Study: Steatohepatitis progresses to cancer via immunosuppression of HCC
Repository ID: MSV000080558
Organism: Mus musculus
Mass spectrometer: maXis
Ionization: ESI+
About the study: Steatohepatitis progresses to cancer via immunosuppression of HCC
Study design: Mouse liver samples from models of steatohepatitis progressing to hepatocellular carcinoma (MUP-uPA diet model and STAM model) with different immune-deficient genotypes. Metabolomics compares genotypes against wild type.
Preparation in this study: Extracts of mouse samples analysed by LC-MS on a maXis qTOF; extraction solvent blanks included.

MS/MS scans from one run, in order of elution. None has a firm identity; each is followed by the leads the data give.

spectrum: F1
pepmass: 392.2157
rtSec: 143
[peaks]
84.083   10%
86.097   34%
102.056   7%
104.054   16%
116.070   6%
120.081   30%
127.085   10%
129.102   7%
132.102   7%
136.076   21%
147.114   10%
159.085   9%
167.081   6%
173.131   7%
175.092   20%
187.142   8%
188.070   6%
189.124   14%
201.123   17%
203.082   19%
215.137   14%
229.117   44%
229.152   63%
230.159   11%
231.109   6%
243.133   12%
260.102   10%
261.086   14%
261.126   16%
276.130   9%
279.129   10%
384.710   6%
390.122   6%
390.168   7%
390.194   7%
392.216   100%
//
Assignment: Ion C20H30N3O5+, likely [M+H]+ of C20H29N3O5; structure open.
Peak assignments: m/z 86.097 C5H12N+ | m/z 116.070 C5H10NO2+ | m/z 120.081 C8H10N+ | m/z 127.085 C6H11N2O+ | m/z 129.102 C6H13N2O+ | m/z 132.102 C6H14NO2+ | m/z 136.076 C8H10NO+ | m/z 167.081 C8H11N2O2+ | m/z 173.131 C13H17+ | m/z 187.142 C9H19N2O2+ | m/z 188.070 C11H10NO2+ | m/z 201.123 C9H17N2O3+ | m/z 215.137 C10H19N2O3+ | m/z 229.117 C10H17N2O4+ | m/z 229.152 C11H21N2O3+ | m/z 243.133 C11H19N2O4+ | m/z 260.102 C13H14N3O3+ | m/z 261.086 C13H13N2O4+ | m/z 261.126 C19H17O+ | m/z 276.130 C14H18N3O3+ | m/z 392.216 C20H30N3O5+ (precursor)
Candidates for C20H29N3O5 [M+H]+, with the chance of each: Tyr-Pro-Ile, CCC(C)C(NC(=O)C1CCCN1C(=O)C(N)Cc1ccc(O)cc1)C(=O)O: 0.08 | Tyr-Pro-Leu, CC(C)CC(NC(=O)C1CCCN1C(=O)C(N)Cc1ccc(O)cc1)C(=O)O: 0.07 | not listed: 0.85

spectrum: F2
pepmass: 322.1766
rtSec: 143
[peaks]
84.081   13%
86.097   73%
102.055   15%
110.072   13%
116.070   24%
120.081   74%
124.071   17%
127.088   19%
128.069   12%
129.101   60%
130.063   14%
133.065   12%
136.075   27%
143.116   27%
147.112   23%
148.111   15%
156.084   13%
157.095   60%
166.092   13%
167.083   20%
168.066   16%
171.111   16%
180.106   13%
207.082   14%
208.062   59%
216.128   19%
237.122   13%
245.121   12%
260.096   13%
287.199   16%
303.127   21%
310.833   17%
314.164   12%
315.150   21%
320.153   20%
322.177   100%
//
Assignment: Ion formula probably C16H24N3O4+. This scan alone may not settle the call.
Peak assignments: m/z 84.081 C5H10N+ | m/z 86.097 C5H12N+ | m/z 102.055 C4H8NO2+ | m/z 116.070 C5H10NO2+ | m/z 120.081 C8H10N+ | m/z 128.069 C6H10NO2+ | m/z 129.101 C6H13N2O+ | m/z 133.065 C9H9O+ | m/z 136.075 C8H10NO+ | m/z 143.116 C7H15N2O+ | m/z 147.112 C6H15N2O2+ | m/z 148.111 C10H14N+ | m/z 157.095 C7H13N2O2+ | m/z 168.066 C8H10NO3+ | m/z 171.111 C8H15N2O2+ | m/z 237.122 C12H17N2O3+ (C4H7NO lost) | m/z 322.177 C16H24N3O4+ (precursor)

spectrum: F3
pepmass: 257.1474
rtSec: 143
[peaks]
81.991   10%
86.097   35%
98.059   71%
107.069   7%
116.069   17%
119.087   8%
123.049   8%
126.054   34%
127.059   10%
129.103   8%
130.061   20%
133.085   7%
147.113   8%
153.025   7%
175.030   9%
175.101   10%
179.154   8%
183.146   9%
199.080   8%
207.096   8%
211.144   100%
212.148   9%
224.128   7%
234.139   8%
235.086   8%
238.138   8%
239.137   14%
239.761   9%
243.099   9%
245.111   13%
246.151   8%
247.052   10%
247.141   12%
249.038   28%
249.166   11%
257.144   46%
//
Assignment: Ion C12H21N2O4+, likely [M+H]+ of C12H20N2O4; structure open. Likely class: Carboxylic acids and derivatives.
Peak assignments: m/z 81.991 C3NO2+ | m/z 86.097 C5H12N+ | m/z 98.059 C5H8NO+ | m/z 107.069 C4H11O3+ | m/z 116.069 C5H10NO2+ | m/z 126.054 C6H8NO2+ | m/z 129.103 C6H13N2O+ | m/z 133.085 C6H13O3+ | m/z 147.113 C6H15N2O2+ | m/z 179.154 C11H19N2+ (CH2O4 lost) | m/z 211.144 C11H19N2O2+ (CH2O2 lost) | m/z 239.137 C12H19N2O3+ (H2O lost)

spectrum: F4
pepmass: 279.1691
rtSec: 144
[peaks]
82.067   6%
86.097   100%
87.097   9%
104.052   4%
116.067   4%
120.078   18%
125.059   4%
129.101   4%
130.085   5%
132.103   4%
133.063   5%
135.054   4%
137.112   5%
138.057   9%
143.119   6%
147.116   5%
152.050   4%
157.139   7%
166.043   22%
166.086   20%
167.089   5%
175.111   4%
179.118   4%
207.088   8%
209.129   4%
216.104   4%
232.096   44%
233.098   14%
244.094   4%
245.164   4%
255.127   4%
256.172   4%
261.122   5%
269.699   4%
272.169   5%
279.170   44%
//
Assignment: Ion C15H23N2O3+, likely [M+H]+ of C15H22N2O3; structure open. Likely class: Carboxylic acids and derivatives.
Peak assignments: m/z 86.097 C5H12N+ | m/z 125.059 C7H9O2+ | m/z 130.085 C6H12NO2+ | m/z 133.063 C9H9O+ | m/z 135.054 C7H7N2O+ | m/z 147.116 C11H15+ | m/z 166.086 C9H12NO2+ | m/z 209.129 C11H17N2O2+ (C4H6O lost) | m/z 279.170 C15H23N2O3+ (precursor)
Candidates for C15H22N2O3 [M+H]+, with the chance of each: H-Leu-Phe-OH, CC(C)CC(N)C(=O)NC(Cc1ccccc1)C(=O)O: 0.14 | not listed: 0.86

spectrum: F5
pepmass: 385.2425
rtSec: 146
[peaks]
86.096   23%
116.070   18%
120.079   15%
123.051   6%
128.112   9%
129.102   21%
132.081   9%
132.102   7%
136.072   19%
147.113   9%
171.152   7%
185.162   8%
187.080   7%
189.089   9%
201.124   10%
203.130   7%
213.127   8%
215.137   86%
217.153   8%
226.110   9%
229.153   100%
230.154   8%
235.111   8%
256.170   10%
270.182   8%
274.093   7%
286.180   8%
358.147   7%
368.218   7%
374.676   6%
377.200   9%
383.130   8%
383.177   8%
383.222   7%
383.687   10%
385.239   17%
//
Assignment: Ion C18H33N4O5+, likely [M+H]+ of C18H32N4O5; structure open.
Peak assignments: m/z 86.096 C5H12N+ | m/z 116.070 C5H10NO2+ | m/z 120.079 C8H10N+ | m/z 129.102 C6H13N2O+ | m/z 132.081 C9H10N+ | m/z 132.102 C6H14NO2+ | m/z 147.113 C6H15N2O2+ | m/z 185.162 C10H21N2O+ | m/z 189.089 C12H13O2+ | m/z 201.124 C9H17N2O3+ | m/z 213.127 C15H17O+ | m/z 215.137 C10H19N2O3+ | m/z 217.153 C10H21N2O3+ | m/z 229.153 C11H21N2O3+ | m/z 256.170 C17H22NO+ | m/z 368.218 C18H30N3O5+ (NH3 lost) | m/z 385.239 C18H33N4O5+ (precursor)

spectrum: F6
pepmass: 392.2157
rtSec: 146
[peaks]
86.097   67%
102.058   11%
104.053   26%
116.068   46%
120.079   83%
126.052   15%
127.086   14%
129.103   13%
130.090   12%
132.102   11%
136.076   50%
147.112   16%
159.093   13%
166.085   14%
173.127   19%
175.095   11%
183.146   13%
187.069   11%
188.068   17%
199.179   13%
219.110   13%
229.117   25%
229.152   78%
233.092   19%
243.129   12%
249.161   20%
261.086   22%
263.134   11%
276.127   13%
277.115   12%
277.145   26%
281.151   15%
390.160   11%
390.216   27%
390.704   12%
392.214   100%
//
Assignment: Ion C20H30N3O5+, likely [M+H]+ of C20H29N3O5; structure open. This scan alone may not settle the call.
Peak assignments: m/z 86.097 C5H12N+ | m/z 120.079 C8H10N+ | m/z 127.086 C6H11N2O+ | m/z 129.103 C6H13N2O+ | m/z 132.102 C6H14NO2+ | m/z 136.076 C8H10NO+ | m/z 147.112 C6H15N2O2+ | m/z 166.085 C9H12NO2+ | m/z 173.127 C8H17N2O2+ | m/z 175.095 C8H15O4+ | m/z 187.069 C7H11N2O4+ | m/z 188.068 C11H10NO2+ | m/z 199.179 C11H23N2O+ | m/z 219.110 C12H15N2O2+ | m/z 229.117 C10H17N2O4+ | m/z 229.152 C11H21N2O3+ | m/z 233.092 C12H13N2O3+ | m/z 261.086 C13H13N2O4+ | m/z 277.115 C14H17N2O4+ | m/z 281.151 C19H21O2+ | m/z 392.214 C20H30N3O5+ (precursor)
Candidates for C20H29N3O5 [M+H]+, with the chance of each: Tyr-Pro-Ile, CCC(C)C(NC(=O)C1CCCN1C(=O)C(N)Cc1ccc(O)cc1)C(=O)O: 0.06 | Tyr-Pro-Leu, CC(C)CC(NC(=O)C1CCCN1C(=O)C(N)Cc1ccc(O)cc1)C(=O)O: 0.05 | not listed: 0.89

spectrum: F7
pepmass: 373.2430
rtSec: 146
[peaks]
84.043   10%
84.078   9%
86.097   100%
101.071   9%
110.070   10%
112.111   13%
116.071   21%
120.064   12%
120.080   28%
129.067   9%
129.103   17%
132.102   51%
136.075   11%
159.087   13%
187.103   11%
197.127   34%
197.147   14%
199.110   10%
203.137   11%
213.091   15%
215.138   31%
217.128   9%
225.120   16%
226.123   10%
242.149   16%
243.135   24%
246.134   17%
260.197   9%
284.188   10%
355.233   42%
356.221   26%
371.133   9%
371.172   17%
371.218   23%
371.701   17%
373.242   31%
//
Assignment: Ion formula probably C17H33N4O5+.
Peak assignments: m/z 84.043 C4H6NO+ | m/z 86.097 C5H12N+ | m/z 101.071 C4H9N2O+ | m/z 110.070 C5H8N3+ | m/z 112.111 C7H14N+ | m/z 116.071 C5H10NO2+ | m/z 120.064 C4H10NO3+ | m/z 120.080 C8H10N+ | m/z 132.102 C6H14NO2+ | m/z 136.075 C8H10NO+ | m/z 159.087 C5H11N4O2+ | m/z 197.127 C10H17N2O2+ | m/z 199.110 C14H15O+ | m/z 203.137 C9H19N2O3+ | m/z 215.138 C10H19N2O3+ | m/z 217.128 C8H17N4O3+ | m/z 225.120 C11H17N2O3+ | m/z 226.123 C15H16NO+ | m/z 242.149 C11H20N3O3+ | m/z 260.197 C12H26N3O3+ | m/z 355.233 C17H31N4O4+ (H2O lost) | m/z 373.242 C17H33N4O5+ (precursor)
Candidates for C17H32N4O5 [M+H]+, with the chance of each: Leu-Gln-Leu, CC(C)CC(N)C(=O)NC(CCC(N)=O)C(=O)NC(CC(C)C)C(=O)O: 0.10 | Leu-Gln-Ile, CCC(C)C(NC(=O)C(CCC(N)=O)NC(=O)C(N)CC(C)C)C(=O)O: 0.08 | Gln-Ile-Leu, CCC(C)C(NC(=O)C(N)CCC(N)=O)C(=O)NC(CC(C)C)C(=O)O: 0.07 | Gln-Ile-Ile, CCC(C)C(NC(=O)C(NC(=O)C(N)CCC(N)=O)C(C)CC)C(=O)O: 0.06 | CCC(C)C(NC(=O)C(NC(=O)C(CCN)NC=O)C(C)CC)C(=O)O (in silico): 0.04 | not listed: 0.65

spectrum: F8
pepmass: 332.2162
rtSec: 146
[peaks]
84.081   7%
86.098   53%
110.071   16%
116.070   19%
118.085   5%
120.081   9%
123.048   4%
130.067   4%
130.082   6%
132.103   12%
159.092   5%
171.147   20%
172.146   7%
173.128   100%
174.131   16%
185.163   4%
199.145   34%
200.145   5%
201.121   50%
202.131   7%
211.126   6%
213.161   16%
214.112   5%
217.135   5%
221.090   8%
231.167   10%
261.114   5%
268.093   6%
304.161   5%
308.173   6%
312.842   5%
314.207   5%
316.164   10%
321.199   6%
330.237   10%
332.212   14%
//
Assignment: Ion C15H30N3O5+, likely [M+H]+ of C15H29N3O5; structure open. This scan alone may not settle the call.
Peak assignments: m/z 84.081 C5H10N+ | m/z 110.071 C5H8N3+ | m/z 116.070 C5H10NO2+ | m/z 118.085 C5H12NO2+ | m/z 120.081 C8H10N+ | m/z 159.092 C10H11N2+ | m/z 171.147 C9H19N2O+ | m/z 173.128 C8H17N2O2+ | m/z 185.163 C10H21N2O+ | m/z 201.121 C9H17N2O3+ | m/z 202.131 C12H16N3+ | m/z 314.207 C15H28N3O4+ (H2O lost)

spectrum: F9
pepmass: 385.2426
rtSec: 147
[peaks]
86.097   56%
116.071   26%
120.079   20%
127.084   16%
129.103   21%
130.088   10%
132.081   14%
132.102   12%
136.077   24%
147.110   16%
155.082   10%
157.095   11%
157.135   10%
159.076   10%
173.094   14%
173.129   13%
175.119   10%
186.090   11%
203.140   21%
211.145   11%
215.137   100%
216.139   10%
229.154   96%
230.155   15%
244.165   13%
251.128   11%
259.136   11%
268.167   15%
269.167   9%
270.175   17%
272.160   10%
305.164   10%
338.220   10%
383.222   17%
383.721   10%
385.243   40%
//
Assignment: Ion C18H33N4O5+, likely [M+H]+ of C18H32N4O5; structure open.
Peak assignments: m/z 86.097 C5H12N+ | m/z 116.071 C5H10NO2+ | m/z 120.079 C8H10N+ | m/z 129.103 C6H13N2O+ | m/z 132.081 C9H10N+ | m/z 132.102 C6H14NO2+ | m/z 155.082 C7H11N2O2+ | m/z 157.095 C7H13N2O2+ | m/z 159.076 C6H11N2O3+ | m/z 175.119 C6H15N4O2+ | m/z 186.090 C12H12NO+ | m/z 203.140 C9H19N2O3+ | m/z 211.145 C11H19N2O2+ | m/z 215.137 C10H19N2O3+ | m/z 229.154 C11H21N2O3+ | m/z 244.165 C11H22N3O3+ | m/z 272.160 C12H22N3O4+ | m/z 385.243 C18H33N4O5+ (precursor)

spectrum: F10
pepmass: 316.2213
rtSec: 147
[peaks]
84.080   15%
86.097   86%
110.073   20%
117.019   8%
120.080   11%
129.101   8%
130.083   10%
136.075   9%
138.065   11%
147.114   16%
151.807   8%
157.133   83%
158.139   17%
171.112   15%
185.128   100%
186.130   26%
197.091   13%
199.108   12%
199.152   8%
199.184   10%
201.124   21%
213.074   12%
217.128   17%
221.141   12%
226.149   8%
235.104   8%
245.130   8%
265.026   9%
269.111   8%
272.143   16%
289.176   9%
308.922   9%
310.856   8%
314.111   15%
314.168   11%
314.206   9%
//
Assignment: Ion formula probably C15H30N3O4+. This scan alone may not settle the call.
Peak assignments: m/z 84.080 C5H10N+ | m/z 86.097 C5H12N+ | m/z 117.019 C4H5O4+ | m/z 120.080 C8H10N+ | m/z 129.101 C6H13N2O+ | m/z 136.075 C8H10NO+ | m/z 138.065 C6H8N3O+ | m/z 157.133 C8H17N2O+ | m/z 171.112 C8H15N2O2+ | m/z 185.128 C9H17N2O2+ | m/z 199.108 C9H15N2O3+ | m/z 201.124 C9H17N2O3+
Candidates for C15H29N3O4 [M+H]+, with the chance of each: Leu-Ala-Leu, CC(C)CC(N)C(=O)NC(C)C(=O)NC(CC(C)C)C(=O)O: 0.11 | Ala-Ile-Ile, CCC(C)C(NC(=O)C(NC(=O)C(C)N)C(C)CC)C(=O)O: 0.05 | Ala-Leu-Leu, CC(C)CC(NC(=O)C(CC(C)C)NC(=O)C(C)N)C(=O)O: 0.04 | Ala-Ile-Leu, CCC(C)C(NC(=O)C(C)N)C(=O)NC(CC(C)C)C(=O)O: 0.03 | Ala-Leu-Ile, CCC(C)C(NC(=O)C(CC(C)C)NC(=O)C(C)N)C(=O)O: 0.03 | not listed: 0.74

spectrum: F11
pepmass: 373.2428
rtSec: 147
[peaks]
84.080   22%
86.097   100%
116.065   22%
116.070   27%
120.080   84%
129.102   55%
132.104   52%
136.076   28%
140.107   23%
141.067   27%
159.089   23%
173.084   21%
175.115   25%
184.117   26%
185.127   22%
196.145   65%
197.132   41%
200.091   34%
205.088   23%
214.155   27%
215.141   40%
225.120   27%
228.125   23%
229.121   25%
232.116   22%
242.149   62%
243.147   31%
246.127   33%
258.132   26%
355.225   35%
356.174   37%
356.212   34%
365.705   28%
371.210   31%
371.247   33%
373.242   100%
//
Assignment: Ion formula probably C17H33N4O5+.
Peak assignments: m/z 84.080 C5H10N+ | m/z 116.070 C5H10NO2+ | m/z 120.080 C8H10N+ | m/z 129.102 C6H13N2O+ | m/z 136.076 C8H10NO+ | m/z 140.107 C8H14NO+ | m/z 185.127 C9H17N2O2+ | m/z 197.132 C15H17+ | m/z 200.091 C9H14NO4+ | m/z 214.155 C10H20N3O2+ | m/z 215.141 C15H19O+ | m/z 225.120 C6H17N4O5+ | m/z 229.121 C15H17O2+ | m/z 232.116 C10H18NO5+ | m/z 242.149 C11H20N3O3+ | m/z 243.147 C15H19N2O+ | m/z 258.132 C12H20NO5+ | m/z 373.242 C17H33N4O5+ (precursor)
Candidates for C17H32N4O5 [M+H]+, with the chance of each: Leu-Gln-Leu, CC(C)CC(N)C(=O)NC(CCC(N)=O)C(=O)NC(CC(C)C)C(=O)O: 0.09 | Gln-Ile-Leu, CCC(C)C(NC(=O)C(N)CCC(N)=O)C(=O)NC(CC(C)C)C(=O)O: 0.06 | CCC(C)C(NC(=O)C(NC(=O)C(CCN)NC=O)C(C)CC)C(=O)O (in silico): 0.05 | Gln-Ile-Ile, CCC(C)C(NC(=O)C(NC(=O)C(N)CCC(N)=O)C(C)CC)C(=O)O: 0.05 | CCCCC(NC(=O)CCN)C(=O)NCC(=O)NC(C(=O)O)C(C)CC: 0.03 | not listed: 0.72

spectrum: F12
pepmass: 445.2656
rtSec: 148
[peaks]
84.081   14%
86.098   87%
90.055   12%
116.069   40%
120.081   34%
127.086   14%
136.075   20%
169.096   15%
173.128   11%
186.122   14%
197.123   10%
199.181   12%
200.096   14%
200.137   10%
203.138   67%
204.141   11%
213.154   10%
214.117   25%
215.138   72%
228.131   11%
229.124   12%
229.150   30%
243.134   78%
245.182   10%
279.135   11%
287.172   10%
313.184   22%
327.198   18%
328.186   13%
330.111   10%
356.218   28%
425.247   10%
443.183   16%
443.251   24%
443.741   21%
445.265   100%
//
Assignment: Ion C20H37N4O7+, likely [M+H]+ of C20H36N4O7; structure open.
Peak assignments: m/z 84.081 C5H10N+ | m/z 90.055 C3H8NO2+ | m/z 120.081 C8H10N+ | m/z 127.086 C6H11N2O+ | m/z 136.075 C8H10NO+ | m/z 169.096 C8H13N2O2+ | m/z 173.128 C8H17N2O2+ | m/z 186.122 C8H16N3O2+ | m/z 197.123 C5H17N4O4+ | m/z 199.181 C11H23N2O+ | m/z 200.137 C9H18N3O2+ | m/z 203.138 C9H19N2O3+ | m/z 214.117 C9H16N3O3+ | m/z 215.138 C10H19N2O3+ | m/z 228.131 C10H18N3O3+ | m/z 243.134 C11H19N2O4+ | m/z 313.184 C14H25N4O4+ | m/z 328.186 C15H26N3O5+ | m/z 356.218 C17H30N3O5+ (C3H7NO2 lost) | m/z 445.265 C20H37N4O7+ (precursor)

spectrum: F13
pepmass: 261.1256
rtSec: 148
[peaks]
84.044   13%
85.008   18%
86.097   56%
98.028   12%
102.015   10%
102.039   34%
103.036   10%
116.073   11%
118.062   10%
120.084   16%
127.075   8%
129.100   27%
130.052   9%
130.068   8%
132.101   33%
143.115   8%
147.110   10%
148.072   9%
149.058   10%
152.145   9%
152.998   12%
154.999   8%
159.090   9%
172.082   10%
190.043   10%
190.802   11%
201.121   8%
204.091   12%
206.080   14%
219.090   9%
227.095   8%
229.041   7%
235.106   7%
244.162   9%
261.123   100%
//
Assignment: Ion formula probably C11H21N2O3S+. This scan alone may not settle the call.

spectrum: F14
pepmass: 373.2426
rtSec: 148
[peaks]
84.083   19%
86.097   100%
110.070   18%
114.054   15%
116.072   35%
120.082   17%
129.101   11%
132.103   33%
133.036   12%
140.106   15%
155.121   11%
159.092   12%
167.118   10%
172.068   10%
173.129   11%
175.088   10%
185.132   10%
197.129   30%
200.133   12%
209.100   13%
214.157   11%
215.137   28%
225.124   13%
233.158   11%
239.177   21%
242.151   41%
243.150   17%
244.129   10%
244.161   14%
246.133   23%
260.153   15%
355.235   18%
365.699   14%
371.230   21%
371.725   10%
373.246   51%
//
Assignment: Ion formula probably C17H33N4O5+. This scan alone may not settle the call.
Peak assignments: m/z 86.097 C5H12N+ | m/z 110.070 C5H8N3+ | m/z 114.054 C5H8NO2+ | m/z 129.101 C6H13N2O+ | m/z 140.106 C8H14NO+ | m/z 159.092 C10H11N2+ | m/z 167.118 C9H15N2O+ | m/z 173.129 C8H17N2O2+ | m/z 185.132 C14H17+ | m/z 214.157 C15H20N+ | m/z 215.137 C10H19N2O3+ | m/z 233.158 C9H21N4O3+ | m/z 246.133 C11H20NO5+ | m/z 355.235 C17H31N4O4+ (H2O lost) | m/z 373.246 C17H33N4O5+ (precursor)
Candidates for C17H32N4O5 [M+H]+, with the chance of each: Leu-Gln-Leu, CC(C)CC(N)C(=O)NC(CCC(N)=O)C(=O)NC(CC(C)C)C(=O)O: 0.05 | Gln-Ile-Leu, CCC(C)C(NC(=O)C(N)CCC(N)=O)C(=O)NC(CC(C)C)C(=O)O: 0.04 | CCC(C)C(NC(=O)C(NC(=O)C(CCN)NC=O)C(C)CC)C(=O)O (in silico): 0.03 | Gln-Ile-Ile, CCC(C)C(NC(=O)C(NC(=O)C(N)CCC(N)=O)C(C)CC)C(=O)O: 0.03 | not listed: 0.85

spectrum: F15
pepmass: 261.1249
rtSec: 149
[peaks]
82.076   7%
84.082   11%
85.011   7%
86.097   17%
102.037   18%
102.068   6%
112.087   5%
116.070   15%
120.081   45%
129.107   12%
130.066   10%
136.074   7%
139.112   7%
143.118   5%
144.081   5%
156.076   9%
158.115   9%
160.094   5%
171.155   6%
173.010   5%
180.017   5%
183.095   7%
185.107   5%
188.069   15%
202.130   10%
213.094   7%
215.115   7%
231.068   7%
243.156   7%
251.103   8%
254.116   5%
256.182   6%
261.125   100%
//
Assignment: Ion C11H21N2O3S+, likely [M+H]+ of C11H20N2O3S; structure open. This scan alone may not settle the call.
Peak assignments: m/z 85.011 C4H5S+ | m/z 86.097 C5H12N+ | m/z 102.037 C4H8NS+ | m/z 116.070 C5H10NO2+ | m/z 120.081 C8H10N+ | m/z 136.074 C8H10NO+ | m/z 139.112 C9H15O+ | m/z 143.118 C7H15N2O+ | m/z 144.081 C10H10N+ | m/z 183.095 C9H15N2S+ (C2H6O3 lost) | m/z 261.125 C11H21N2O3S+ (precursor)

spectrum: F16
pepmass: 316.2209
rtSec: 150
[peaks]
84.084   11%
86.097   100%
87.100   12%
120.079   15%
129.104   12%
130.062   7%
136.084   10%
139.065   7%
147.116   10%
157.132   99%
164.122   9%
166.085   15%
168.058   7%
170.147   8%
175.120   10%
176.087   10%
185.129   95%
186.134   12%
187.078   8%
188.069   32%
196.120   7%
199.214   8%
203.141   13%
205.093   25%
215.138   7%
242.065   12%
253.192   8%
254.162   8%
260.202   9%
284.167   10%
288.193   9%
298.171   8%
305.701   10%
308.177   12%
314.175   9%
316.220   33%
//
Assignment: Ion C15H30N3O4+, likely [M+H]+ of C15H29N3O4; structure open. This scan alone may not settle the call.
Peak assignments: m/z 86.097 C5H12N+ | m/z 120.079 C8H10N+ | m/z 147.116 C11H15+ | m/z 157.132 C8H17N2O+ | m/z 166.085 C9H12NO2+ | m/z 215.138 C10H19N2O3+ | m/z 253.192 C14H25N2O2+ (CH5NO2 lost) | m/z 316.220 C15H30N3O4+ (precursor)
Candidates for C15H29N3O4 [M+H]+, with the chance of each: Leu-Ala-Leu, CC(C)CC(N)C(=O)NC(C)C(=O)NC(CC(C)C)C(=O)O: 0.11 | Ala-Ile-Ile, CCC(C)C(NC(=O)C(NC(=O)C(C)N)C(C)CC)C(=O)O: 0.05 | Ala-Leu-Leu, CC(C)CC(NC(=O)C(CC(C)C)NC(=O)C(C)N)C(=O)O: 0.04 | Ala-Ile-Leu, CCC(C)C(NC(=O)C(C)N)C(=O)NC(CC(C)C)C(=O)O: 0.03 | Ala-Leu-Ile, CCC(C)C(NC(=O)C(CC(C)C)NC(=O)C(C)N)C(=O)O: 0.03 | not listed: 0.74
